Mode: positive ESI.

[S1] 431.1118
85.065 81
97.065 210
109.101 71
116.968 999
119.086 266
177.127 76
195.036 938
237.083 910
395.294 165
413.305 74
By mass alone: 119.086 C9H11+, 97.065 C6H9O+, 85.065 C5H9O+. Observed at 170 s.

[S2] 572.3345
60.082 42 C3H10N+
86.097 198 C5H12N+
104.107 151 C5H14NO+
105.110 69
125.000 91 C2H6O4P+
184.073 999 C5H15NO4P+
185.077 107
186.078 49
572.334 110 precursor
Best ion formula, uncertain: C29H51NO8P+. Observed at 180 s.

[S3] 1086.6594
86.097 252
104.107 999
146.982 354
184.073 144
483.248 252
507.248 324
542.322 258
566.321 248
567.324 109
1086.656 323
By mass alone: 104.107 C5H14NO+, 86.097 C5H12N+. Commonly read as 104.107 (choline), though other structures fit. Observed at 188 s.

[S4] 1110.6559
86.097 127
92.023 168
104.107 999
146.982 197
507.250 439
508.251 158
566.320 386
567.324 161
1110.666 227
Best ion formula, uncertain: C56H100N2NaO14P2+. What was isolated is the M+1 isotope of that ion. Observed at 194 s.

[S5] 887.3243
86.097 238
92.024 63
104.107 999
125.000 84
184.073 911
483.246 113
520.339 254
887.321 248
By mass alone: 104.107 C5H14NO+, 92.024 C4H2N3+, 86.097 C5H12N+. Commonly read as 104.107 (choline), though other structures fit. Observed at 196 s.

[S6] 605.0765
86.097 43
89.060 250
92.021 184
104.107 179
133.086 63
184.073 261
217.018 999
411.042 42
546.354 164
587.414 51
By mass alone: 104.107 C5H14NO+, 89.060 C4H9O2+. Commonly read as 104.107 (choline), 89.060 (polyethylene glycol unit), though other structures fit. Observed at 211 s.

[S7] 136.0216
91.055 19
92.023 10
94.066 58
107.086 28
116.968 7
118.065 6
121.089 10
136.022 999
Best ion formula, uncertain: C7H6NS+. This spectrum alone may not be enough to confirm it. Observed at 212 s.

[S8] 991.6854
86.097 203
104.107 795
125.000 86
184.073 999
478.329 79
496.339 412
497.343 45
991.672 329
By mass alone: 104.107 C5H14NO+, 86.097 C5H12N+. Commonly read as 104.107 (choline), though other structures fit. Observed at 234 s.

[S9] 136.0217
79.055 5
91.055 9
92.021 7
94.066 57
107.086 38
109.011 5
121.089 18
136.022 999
Best ion formula, uncertain: C7H6NS+. This spectrum alone may not be enough to confirm it. Observed at 240 s.

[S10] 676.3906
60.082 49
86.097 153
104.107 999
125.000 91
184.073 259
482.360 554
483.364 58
By mass alone: 104.107 C5H14NO+, 86.097 C5H12N+. Commonly read as 104.107 (choline), though other structures fit. Observed at 264 s.

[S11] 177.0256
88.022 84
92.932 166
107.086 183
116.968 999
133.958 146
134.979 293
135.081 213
Likely inorganic or metal-containing ion. Observed at 287 s.

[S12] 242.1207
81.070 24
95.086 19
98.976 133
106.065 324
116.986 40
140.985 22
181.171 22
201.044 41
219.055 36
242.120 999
By mass alone: 106.065 C7H8N+, 95.086 C7H11+, 81.070 C6H9+. Observed at 290 s.

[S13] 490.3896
83.086 127 C6H11+
100.113 999 C6H14N+
Ion C30H52NO4+, likely [M+H]+ of C30H51NO4; structure open. Observed at 291 s.

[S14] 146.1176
64.928 179
70.066 563 C4H8N+ (loss of C3H8O2)
72.045 85 C3H6NO+ (loss of C4H10O)
72.081 178 C4H10N+ (loss of C3H6O2)
86.061 106 C4H8NO+ (loss of C3H8O)
87.045 92 C4H7O2+ (loss of C3H9N)
121.966 224
122.970 71
123.964 999
128.107 774 C7H14NO+ (loss of H2O)
Composition C7H16NO2+; not identified further. Observed at 364 s.

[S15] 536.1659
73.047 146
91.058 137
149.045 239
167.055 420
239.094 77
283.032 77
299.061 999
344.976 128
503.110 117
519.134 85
Likely siloxane background ion. Observed at 387 s.

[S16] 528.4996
57.071 640 C4H9+
59.061 999
71.086 801 C5H11+
85.102 550 C6H13+
89.060 260
101.060 232 C5H9O2+
111.044 420 C6H7O2+
129.055 417 C6H9O3+
311.259 450
511.472 216
Composition C32H66NO4+; not identified further. Observed at 407 s.

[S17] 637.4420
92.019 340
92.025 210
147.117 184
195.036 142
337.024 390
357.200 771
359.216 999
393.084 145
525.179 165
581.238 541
By mass alone: 147.117 C11H15+, 92.025 C4H2N3+. Observed at 407 s.

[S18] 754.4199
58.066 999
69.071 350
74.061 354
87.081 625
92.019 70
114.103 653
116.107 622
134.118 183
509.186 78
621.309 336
By mass alone: 134.118 C6H16NO2+, 116.107 C6H14NO+, 114.103 C5H12N3+, 87.081 C5H11O+, 74.061 C3H8NO+. Observed at 420 s.

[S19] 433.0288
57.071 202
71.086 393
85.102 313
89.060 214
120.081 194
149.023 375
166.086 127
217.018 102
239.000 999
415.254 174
By mass alone: 120.081 C8H10N+, 89.060 C4H9O2+, 85.102 C6H13+, 71.086 C5H11+. Commonly read as 120.081 (phenylalanine immonium), 89.060 (polyethylene glycol unit), though other structures fit. Observed at 425 s.

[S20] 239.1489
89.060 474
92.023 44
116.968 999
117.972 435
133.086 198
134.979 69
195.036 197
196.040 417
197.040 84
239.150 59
Best ion formula, uncertain: C10H23O6+. This spectrum alone may not be enough to confirm it. Some main peaks are unassigned, so the spectrum may be mixed. Observed at 444 s.

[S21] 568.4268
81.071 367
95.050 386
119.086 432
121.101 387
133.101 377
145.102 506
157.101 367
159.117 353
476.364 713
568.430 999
By mass alone: 157.101 C12H13+, 145.102 C11H13+, 133.101 C10H13+, 121.101 C9H13+, 119.086 C9H11+, 95.050 C6H7O+, 81.071 C6H9+. Formula candidates: C38H54N3O+ (score 0.19, explains 72%). Observed at 446 s.

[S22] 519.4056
67.055 406 C5H7+
83.086 517 C6H11+
89.060 999
97.102 768 C7H13+
100.112 491
125.096 708 C8H13O+
133.086 412
189.112 372 C9H17O4+
313.289 424 C23H37+
503.305 548
Best ion formula, uncertain: C32H55O5+. This scan alone may not settle the call. Observed at 451 s.

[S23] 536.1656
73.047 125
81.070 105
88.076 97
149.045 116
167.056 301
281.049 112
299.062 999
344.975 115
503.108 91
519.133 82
By mass alone: 88.076 C4H10NO+, 81.070 C6H9+. Observed at 524 s.

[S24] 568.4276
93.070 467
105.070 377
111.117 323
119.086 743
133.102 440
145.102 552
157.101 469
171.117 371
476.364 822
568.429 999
By mass alone: 171.117 C13H15+, 145.102 C11H13+, 133.102 C10H13+, 119.086 C9H11+, 111.117 C8H15+, 105.070 C8H9+, 93.070 C7H9+. Observed at 543 s.

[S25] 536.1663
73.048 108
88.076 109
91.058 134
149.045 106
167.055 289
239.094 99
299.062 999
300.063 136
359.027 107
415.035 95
Likely siloxane background ion. Observed at 546 s.

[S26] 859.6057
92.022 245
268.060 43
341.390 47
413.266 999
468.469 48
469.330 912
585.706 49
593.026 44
Composition C52H84NaO8+; not identified further. This ion alone may not settle the call. Observed at 587 s.

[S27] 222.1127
58.066 360 C3H8N+ (loss of C9H8O3)
91.055 194 C7H7+ (loss of C5H9NO3)
98.976 157
116.986 125
118.984 204
119.049 448 C8H7O+ (loss of C4H9NO2)
135.044 191 C8H7O2+ (loss of C4H9NO)
163.038 186
178.122 403
222.112 999 precursor
Best ion formula, uncertain: C12H16NO3+. This spectrum alone may not be enough to confirm it. Observed at 590 s.

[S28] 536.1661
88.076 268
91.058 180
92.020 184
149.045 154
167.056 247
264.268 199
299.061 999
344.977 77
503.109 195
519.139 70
Likely siloxane background ion. Observed at 601 s.

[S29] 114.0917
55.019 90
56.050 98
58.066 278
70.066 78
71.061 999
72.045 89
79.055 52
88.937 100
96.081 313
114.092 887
Ion C6H12NO+, likely [M+H]+ of C6H11NO; structure open. Observed at 785 s.

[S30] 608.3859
89.060 999 C4H9O2+
90.010 70
92.999 64
133.086 471 C6H13O3+
177.112 130 C8H17O4+
185.173 71
188.131 78
217.019 83
383.314 74
591.357 380
[M+NH4]+ of C26H54O14; probably HO-PEG13-OH, OCCOCCOCCOCCOCCOCCOCCOCCOCCOCCOCCOCCOCCO or a near isomer. Observed at 811 s.
Chance of each structure for C26H54O14 [M+NH4]+: HO-PEG13-OH, OCCOCCOCCOCCOCCOCCOCCOCCOCCOCCOCCOCCOCCO, p=37%; not listed, p=63%

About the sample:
Instrument: Q-Exactive MS
Study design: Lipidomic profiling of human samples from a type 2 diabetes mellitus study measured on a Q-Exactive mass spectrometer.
Sample metadata: run type: pooled QC
Study: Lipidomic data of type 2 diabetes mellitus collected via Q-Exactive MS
Tags: metabolomics
